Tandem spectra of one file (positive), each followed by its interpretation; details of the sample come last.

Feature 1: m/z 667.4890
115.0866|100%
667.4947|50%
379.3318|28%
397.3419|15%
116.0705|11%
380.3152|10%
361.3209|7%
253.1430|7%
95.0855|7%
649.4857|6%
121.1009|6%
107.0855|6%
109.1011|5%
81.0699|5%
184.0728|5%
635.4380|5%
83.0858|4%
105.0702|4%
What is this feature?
Formula candidates: C37H67N2O8+ 0.26. Low-mass fragments fit 116.0705 C5H10NO2+, 115.0866 C5H11N2O+, 109.1011 C8H13+, 107.0855 C8H11+, 95.0855 C7H11+, 81.0699 C6H9+. Retention time: 10.5 min.

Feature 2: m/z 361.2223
109.1013|100% C8H13+
81.0700|92% C6H9+
107.0856|91% C8H11+
95.0856|85% C7H11+
121.1013|72%
133.1010|70%
129.0182|69% C5H5O4+
119.0856|68% C9H11+
93.0700|67% C7H9+
123.1168|57% C9H15+
231.1382|52% C15H19O2+
125.0961|51% C8H13O+
147.1170|50% C11H15+
145.1012|50%
109.0648|49% C7H9O+
159.1170|48% C12H15+
149.0961|46% C10H13O+
157.1012|45% C12H13+
Annotation?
C18H33O7+; most likely C18H32O7 as [M+H]+. No structure assigned. This scan alone may not settle the call. Retention time: 10.6 min.

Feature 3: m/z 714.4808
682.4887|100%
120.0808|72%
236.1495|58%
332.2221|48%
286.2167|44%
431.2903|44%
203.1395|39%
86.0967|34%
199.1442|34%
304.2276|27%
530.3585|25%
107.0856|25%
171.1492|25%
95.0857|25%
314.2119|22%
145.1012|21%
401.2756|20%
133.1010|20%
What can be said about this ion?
Formula candidates: C39H64N5O7+ 0.14. Low-mass fragments fit 171.1492 C9H19N2O+, 120.0808 C8H10N+, 107.0856 C8H11+, 95.0857 C7H11+, 86.0967 C5H12N+. Possible markers: 120.0808 (phenylalanine immonium), 86.0967 (leucine or isoleucine immonium). Retention time: 10.7 min.

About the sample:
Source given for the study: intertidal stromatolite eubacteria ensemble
MS platform: Q Exactive
Run details: material: pool water (dissolved organic matter); site: S7; setting: stromatolite barrage pool; method: C18 reverse phase, positive ESI, Q Exactive
Project: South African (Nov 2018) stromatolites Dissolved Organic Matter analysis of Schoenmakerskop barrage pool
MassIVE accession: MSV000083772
